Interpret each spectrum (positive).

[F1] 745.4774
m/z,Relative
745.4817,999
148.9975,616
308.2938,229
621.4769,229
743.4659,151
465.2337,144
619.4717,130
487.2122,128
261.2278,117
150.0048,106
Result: Tentative composition C41H71NaO8P+. This ion alone may not settle the call. Retention 11.1 min.

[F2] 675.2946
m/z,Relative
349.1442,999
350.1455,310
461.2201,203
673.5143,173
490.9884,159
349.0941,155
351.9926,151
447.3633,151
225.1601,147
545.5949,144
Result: Tentative composition C40H44NaO8+. This ion alone may not settle the call. Retention 11.1 min.

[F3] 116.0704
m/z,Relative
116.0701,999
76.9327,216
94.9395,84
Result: Tentative composition C5H10NO2+. This scan alone may not settle the call. Retention 11.1 min.

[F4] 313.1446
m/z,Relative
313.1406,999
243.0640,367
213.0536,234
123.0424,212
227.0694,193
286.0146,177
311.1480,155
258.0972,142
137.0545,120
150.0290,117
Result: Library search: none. No formula scored well. By mass alone: 150.0290 C6H4N3O2+. Retention 11.1 min.

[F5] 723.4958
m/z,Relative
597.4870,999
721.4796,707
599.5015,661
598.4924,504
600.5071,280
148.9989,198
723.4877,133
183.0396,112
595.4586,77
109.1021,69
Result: Ion C41H72O8P+, likely [M+H]+ of C41H71O8P; structure open. Likely class: Glycerophospholipids. Retention 11.1 min.
Chance of each structure for C41H71O8P [M+H]+: CCC=CCC=CCC=CCCCCCCCC(=O)OC(COC(=O)CCCCCCCC=CCC=CCCCCC)COP(=O)(O)OCC: 0.30; not listed: 0.70
Peak formulas, by exact mass: 723.4877 = C41H72O8P+ precursor; 599.5015 = C39H67O4+; 598.4924 = C39H66O4+•; 148.9989 = C4H6O4P+; 109.1021 = C8H13+

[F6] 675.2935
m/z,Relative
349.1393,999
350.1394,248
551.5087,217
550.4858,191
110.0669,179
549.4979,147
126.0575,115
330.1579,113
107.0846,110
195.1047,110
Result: Tentative composition C40H44NaO8+. Retention 11.1 min.
Peak formulas, by exact mass: 349.1393 = C20H22NaO4+; 330.1579 = C21H23NaO2+•; 107.0846 = C8H11+

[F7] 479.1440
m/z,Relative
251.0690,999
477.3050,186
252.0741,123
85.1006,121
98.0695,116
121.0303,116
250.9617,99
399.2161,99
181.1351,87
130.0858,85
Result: Tentative composition C28H24NaO6+. This scan alone may not settle the call. Retention 11.1 min.
Peak formulas, by exact mass: 85.1006 = C6H13+

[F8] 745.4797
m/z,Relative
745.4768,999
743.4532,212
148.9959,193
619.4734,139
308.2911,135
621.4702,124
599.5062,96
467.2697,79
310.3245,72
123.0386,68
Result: Tentative composition C41H71NaO8P+. This ion alone may not settle the call. Retention 11.1 min.

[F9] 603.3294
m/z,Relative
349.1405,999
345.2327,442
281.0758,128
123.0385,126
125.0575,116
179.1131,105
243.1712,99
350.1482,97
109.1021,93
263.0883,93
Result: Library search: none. No formula scored well. Retention 11.1 min.

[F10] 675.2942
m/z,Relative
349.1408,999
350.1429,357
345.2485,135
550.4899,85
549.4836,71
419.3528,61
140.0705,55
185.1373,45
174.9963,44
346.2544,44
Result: Ion C40H44NaO8+, likely [2M+Na]+ of C20H22O4; structure open. This ion alone may not settle the call. Retention 11.1 min.
Peak formulas, by exact mass: 349.1408 = C20H22NaO4+

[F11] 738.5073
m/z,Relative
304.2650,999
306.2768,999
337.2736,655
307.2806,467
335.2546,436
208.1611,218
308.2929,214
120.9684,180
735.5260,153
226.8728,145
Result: Tentative composition C41H73NO8P+. Retention 11.1 min.

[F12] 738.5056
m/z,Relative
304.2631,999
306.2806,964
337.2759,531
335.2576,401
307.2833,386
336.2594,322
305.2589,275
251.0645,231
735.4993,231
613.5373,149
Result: Likely LNAPE 36:5|LNAPE 18:2/N-18:3, CCC=CCC=CCC=CCCCCCCCC(=O)NCCOP(=O)(O)OCC(O)COC(=O)CCCCCCCC=CCC=CCCCCC or a close isomer (C41H72NO8P, [M+H]+). Likely class: Glycerophospholipids. Retention 11.2 min.
Chance of each structure for C41H72NO8P [M+H]+: CCCCCC=CCC=CCC=CCCCCC(=O)OCC(O)COP(=O)(O)OCCNC(=O)CCCCCCCC=CCC=CCCCCC: 0.10; LNAPE 36:5|LNAPE 18:2/N-18:3, CCC=CCC=CCC=CCCCCCCCC(=O)NCCOP(=O)(O)OCC(O)COC(=O)CCCCCCCC=CCC=CCCCCC: 0.08; CCC=CCC=CCC=CCCCCCCCC(=O)OCC(O)COP(=O)(O)OCCNC(=O)CCCCCCCC=CCC=CCCCCC: 0.08; CCCCCC=CCC=CCC=CCCCCC(=O)NCCOP(=O)(O)OCC(O)COC(=O)CCCCCCCC=CCC=CCCCCC: 0.07; CCCCCC=CCC=CCC=CCCCCC(=O)NCCOP(=O)(O)OCC(O)COC(=O)CCCCCCCC=CC=CCCCCCC: 0.07; not listed: 0.60
Peak formulas, by exact mass: 337.2759 = C24H35N+•; 335.2576 = C21H35O3+; 306.2806 = C20H36NO+; 304.2631 = C20H34NO+

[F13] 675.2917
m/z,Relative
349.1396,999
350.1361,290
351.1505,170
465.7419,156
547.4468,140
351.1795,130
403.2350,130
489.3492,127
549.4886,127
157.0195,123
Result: Tentative composition C40H44NaO8+. This ion alone may not settle the call. Retention 11.2 min.
Peak formulas, by exact mass: 350.1361 = C18H22O7+•; 349.1396 = C20H22NaO4+

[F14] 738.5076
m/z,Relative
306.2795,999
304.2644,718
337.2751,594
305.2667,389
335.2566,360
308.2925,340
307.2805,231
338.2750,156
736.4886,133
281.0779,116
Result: Likely LNAPE 36:5|LNAPE 18:2/N-18:3, CCC=CCC=CCC=CCCCCCCCC(=O)NCCOP(=O)(O)OCC(O)COC(=O)CCCCCCCC=CCC=CCCCCC or a close isomer (C41H72NO8P, [M+H]+). Likely class: Glycerophospholipids. Retention 11.2 min.
Chance of each structure for C41H72NO8P [M+H]+: LNAPE 36:5|LNAPE 18:2/N-18:3, CCC=CCC=CCC=CCCCCCCCC(=O)NCCOP(=O)(O)OCC(O)COC(=O)CCCCCCCC=CCC=CCCCCC: 0.06; CCCCCC=CCC=CCC=CCCCCC(=O)OCC(O)COP(=O)(O)OCCNC(=O)CCCCCCCC=CCC=CCCCCC: 0.06; CCCCCC=CCC=CCC=CCCCCC(=O)NCCOP(=O)(O)OCC(O)COC(=O)CCCCCCCC=CCC=CCCCCC: 0.05; CCC=CCC=CCC=CCCCCCCCC(=O)OCC(O)COP(=O)(O)OCCNC(=O)CCCCCCCC=CCC=CCCCCC: 0.04; CCC=CCC=CCC=CCCCCCCCC(=O)NCCOP(=O)(O)OCC(O)COC(=O)CCCCCCCC=CC=CCCCCCC: 0.04; not listed: 0.75
Peak formulas, by exact mass: 337.2751 = C21H37O3+; 335.2566 = C21H35O3+; 306.2795 = C20H36NO+; 304.2644 = C20H34NO+; 281.0779 = C10H18O7P+

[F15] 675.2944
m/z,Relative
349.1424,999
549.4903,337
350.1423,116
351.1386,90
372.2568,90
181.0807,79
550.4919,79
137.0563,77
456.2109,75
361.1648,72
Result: Tentative composition C40H44NaO8+. This ion alone may not settle the call. Retention 11.2 min.
Peak formulas, by exact mass: 361.1648 = C20H25O6+; 351.1386 = C25H19O2+; 137.0563 = C6H10NaO2+

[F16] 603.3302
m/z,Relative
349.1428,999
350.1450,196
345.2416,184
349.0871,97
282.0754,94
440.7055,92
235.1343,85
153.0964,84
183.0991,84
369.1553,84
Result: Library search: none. No formula scored well. Retention 11.2 min.

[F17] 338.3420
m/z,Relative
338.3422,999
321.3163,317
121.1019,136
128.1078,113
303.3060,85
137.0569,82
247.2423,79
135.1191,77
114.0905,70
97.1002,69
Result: Tentatively the lipid FA 22:1 amide (C22H43NO, [M+H]+). Retention 11.2 min.

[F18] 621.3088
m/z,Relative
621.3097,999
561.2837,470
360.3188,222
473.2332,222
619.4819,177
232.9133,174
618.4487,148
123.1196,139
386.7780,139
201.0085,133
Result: Tentative composition C37H41N4O5+. This scan alone may not settle the call. Retention 11.2 min.

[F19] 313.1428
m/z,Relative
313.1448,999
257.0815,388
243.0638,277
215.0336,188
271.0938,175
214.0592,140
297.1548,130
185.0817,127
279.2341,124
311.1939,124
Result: Ion C19H21O4+, likely [M+H]+ of C19H20O4; structure open. Retention 11.2 min.

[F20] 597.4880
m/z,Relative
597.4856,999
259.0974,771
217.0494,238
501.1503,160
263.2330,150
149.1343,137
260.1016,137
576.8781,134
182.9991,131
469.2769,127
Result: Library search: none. No formula scored well. Retention 11.2 min.

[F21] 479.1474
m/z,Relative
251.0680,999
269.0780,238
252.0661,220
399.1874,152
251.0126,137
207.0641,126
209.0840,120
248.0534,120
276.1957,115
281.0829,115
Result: The ion is C28H24NaO6+. This scan alone may not settle the call. Retention 11.2 min.
Peak formulas, by exact mass: 269.0780 = C14H14NaO4+; 251.0680 = C14H12NaO3+; 207.0641 = C11H11O4+

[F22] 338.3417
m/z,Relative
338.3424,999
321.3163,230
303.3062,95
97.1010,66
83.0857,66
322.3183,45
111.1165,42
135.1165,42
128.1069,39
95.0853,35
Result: Tentatively the lipid FA 22:1 amide (C22H43NO, [M+H]+). Retention 11.3 min.
Peak formulas, by exact mass: 338.3424 = C22H44NO+ precursor; 321.3163 = C22H41O+ (NH3 lost); 135.1165 = C10H15+; 128.1069 = C7H14NO+; 111.1165 = C8H15+; 97.1010 = C7H13+; 95.0853 = C7H11+; 83.0857 = C6H11+

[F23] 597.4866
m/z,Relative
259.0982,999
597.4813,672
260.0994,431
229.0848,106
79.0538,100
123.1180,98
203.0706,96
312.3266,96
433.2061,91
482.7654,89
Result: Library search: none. No formula scored well. By mass alone: 79.0538 C6H7+. Retention 11.3 min.

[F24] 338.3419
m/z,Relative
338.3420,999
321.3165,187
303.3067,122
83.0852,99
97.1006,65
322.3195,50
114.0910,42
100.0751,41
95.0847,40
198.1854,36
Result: Tentatively the lipid FA 22:1 amide (C22H43NO, [M+H]+). Retention 11.3 min.
Peak formulas, by exact mass: 338.3420 = C22H44NO+ precursor; 321.3165 = C22H41O+ (NH3 lost); 198.1854 = C12H24NO+; 114.0910 = C6H12NO+; 100.0751 = C5H10NO+; 97.1006 = C7H13+; 95.0847 = C7H11+; 83.0852 = C6H11+

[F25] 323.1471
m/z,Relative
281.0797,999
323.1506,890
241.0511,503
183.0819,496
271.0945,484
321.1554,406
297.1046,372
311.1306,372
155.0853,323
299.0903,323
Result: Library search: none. No formula scored well. By mass alone: 155.0853 C12H11+. Retention 11.3 min.

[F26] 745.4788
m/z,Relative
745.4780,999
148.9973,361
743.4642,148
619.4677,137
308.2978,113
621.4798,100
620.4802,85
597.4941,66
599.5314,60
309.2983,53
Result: Tentative composition C41H71NaO8P+. This ion alone may not settle the call. Retention 11.4 min.

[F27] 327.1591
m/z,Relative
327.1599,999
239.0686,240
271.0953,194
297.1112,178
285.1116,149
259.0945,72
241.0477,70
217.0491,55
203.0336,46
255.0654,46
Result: Ion C20H23O4+, likely [M+H]+ of C20H22O4; structure open. Retention 11.4 min.
Chance of each structure for C20H22O4 [M+H]+: Dentatin, C=CC(C)(C)c1c2c(c(OC)c3ccc(=O)oc13)C=CC(C)(C)O2: 0.29; C=CC(C)(C)c1c(OC)c2c(c3ccc(=O)oc13)OC(C)(C)C=C2: 0.17; not listed: 0.54
Peak formulas, by exact mass: 327.1599 = C20H23O4+ precursor; 297.1112 = C18H17O4+ (C2H6 lost); 285.1116 = C17H17O4+ (C3H6 lost); 271.0953 = C16H15O4+ (C4H8 lost); 255.0654 = C15H11O4+ (C5H12 lost); 217.0491 = C12H9O4+; 203.0336 = C11H7O4+

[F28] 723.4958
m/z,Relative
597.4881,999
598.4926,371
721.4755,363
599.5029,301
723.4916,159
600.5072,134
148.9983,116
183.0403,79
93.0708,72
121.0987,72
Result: Ion C41H72O8P+, likely [M+H]+ of C41H71O8P; structure open. This scan alone may not settle the call. Retention 11.4 min.
Chance of each structure for C41H71O8P [M+H]+: CCC=CCC=CCC=CCCCCCCCC(=O)OC(COC(=O)CCCCCCCC=CCC=CCCCCC)COP(=O)(O)OCC: 0.26; not listed: 0.74
Peak formulas, by exact mass: 723.4916 = C41H72O8P+ precursor; 599.5029 = C39H67O4+; 93.0708 = C7H9+

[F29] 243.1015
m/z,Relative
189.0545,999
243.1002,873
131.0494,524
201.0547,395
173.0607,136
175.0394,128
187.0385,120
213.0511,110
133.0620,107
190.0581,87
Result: The ion is C15H15O3+. This scan alone may not settle the call. Retention 11.4 min.
Chance of each structure for C15H16O4 [M+H-H2O]+: Auraptenol, C=C(C)C(O)Cc1c(OC)ccc2ccc(=O)oc12: 0.13; Micromarin F, COc1ccc2ccc(=O)oc2c1CC=C(C)CO: 0.05; not listed: 0.82
Peak formulas, by exact mass: 243.1002 = C15H15O3+ precursor; 201.0547 = C12H9O3+ (C3H6 lost); 189.0545 = C11H9O3+ (C4H6 lost); 187.0385 = C11H7O3+ (C4H8 lost); 175.0394 = C10H7O3+ (C5H8 lost); 131.0494 = C9H7O+

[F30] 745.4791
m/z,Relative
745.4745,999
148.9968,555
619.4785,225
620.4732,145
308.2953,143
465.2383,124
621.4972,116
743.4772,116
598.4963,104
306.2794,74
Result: Ion C41H71NaO8P+, likely [M+Na]+ of C41H71O8P; structure open. This ion alone may not settle the call. Retention 11.4 min.
Peak formulas, by exact mass: 745.4745 = C41H71NaO8P+ precursor; 598.4963 = C39H66O4+•; 148.9968 = C2H7NaO4P+

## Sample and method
Mass spectrometer: maXis 4G
Run type: blank
Method: maXis 4G LC-MS
Title: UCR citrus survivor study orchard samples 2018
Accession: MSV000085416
